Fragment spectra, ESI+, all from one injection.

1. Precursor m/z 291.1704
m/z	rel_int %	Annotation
81.0331	2	C5H5O+
104.0706	4	C4H10NO2+
127.0391	4	C6H7O3+
145.1001	2	C11H13+
176.1422	10	C12H18N+
203.1423	2	C14H19O+ (loss of C2H4N2O2)
203.1787	3	C15H23+ (loss of CN2O3)
218.0761	2
230.1337	2
247.1801	25	C15H23N2O+ (loss of CO2)
247.2212	2
250.1024	2
255.1112	3
256.1285	3
272.9825	2
274.0991	3
274.1424	9	C16H20NO3+ (loss of NH3)
291.1706	100	precursor
Interpretation: Ion C16H23N2O3+, likely [M+H]+ of C16H22N2O3; structure open. Confidence 0.84. Retention 87 s.

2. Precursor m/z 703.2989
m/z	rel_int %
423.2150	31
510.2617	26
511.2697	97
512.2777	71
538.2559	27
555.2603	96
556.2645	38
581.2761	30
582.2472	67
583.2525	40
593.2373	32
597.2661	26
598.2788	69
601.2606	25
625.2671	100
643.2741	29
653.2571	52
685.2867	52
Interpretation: Mass differences fit H2O to 685.2867, C2H4O2 to 643.2741. Candidate ion formulas, none certain: C36H47O14+ 0.41. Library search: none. Retention 236 s.

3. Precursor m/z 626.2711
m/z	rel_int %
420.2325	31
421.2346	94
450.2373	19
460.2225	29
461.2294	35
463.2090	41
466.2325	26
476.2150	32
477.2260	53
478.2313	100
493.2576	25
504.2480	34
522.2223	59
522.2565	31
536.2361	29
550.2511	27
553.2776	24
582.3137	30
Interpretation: Mass differences fit C6H8O6 to 450.2373. Formula: undetermined. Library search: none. Retention 246 s.

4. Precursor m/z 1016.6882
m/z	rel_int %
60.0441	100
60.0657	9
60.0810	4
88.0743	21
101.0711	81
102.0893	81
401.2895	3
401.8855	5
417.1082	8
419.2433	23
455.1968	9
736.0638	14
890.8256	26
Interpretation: Fragments with one fitting formula: 101.0711 C4H9N2O+, 88.0743 C4H10NO+, 60.0441 C2H6NO+. Formula: undetermined. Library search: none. Retention 446 s.

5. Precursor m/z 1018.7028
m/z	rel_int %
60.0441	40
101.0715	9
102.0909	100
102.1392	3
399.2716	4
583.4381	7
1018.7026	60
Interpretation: Fragments with one fitting formula: 101.0715 C4H9N2O+, 60.0441 C2H6NO+. Formula: undetermined. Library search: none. Retention 462 s.

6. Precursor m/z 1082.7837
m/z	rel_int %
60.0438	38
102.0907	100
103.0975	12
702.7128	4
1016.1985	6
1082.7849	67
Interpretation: Fragments with one fitting formula: 103.0975 C3H11N4+, 60.0438 C2H6NO+. Formula: undetermined. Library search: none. Retention 530 s.

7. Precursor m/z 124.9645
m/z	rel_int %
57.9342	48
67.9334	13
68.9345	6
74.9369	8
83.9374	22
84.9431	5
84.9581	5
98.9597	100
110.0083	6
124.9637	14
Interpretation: Likely inorganic or metal-containing ion. Confidence 0.80. Retention 596 s.

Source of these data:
Organism or sample type: Thapsia garganica
Preparation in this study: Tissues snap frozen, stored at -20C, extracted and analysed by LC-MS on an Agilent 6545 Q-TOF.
Project: Thapsia Chemical Defense
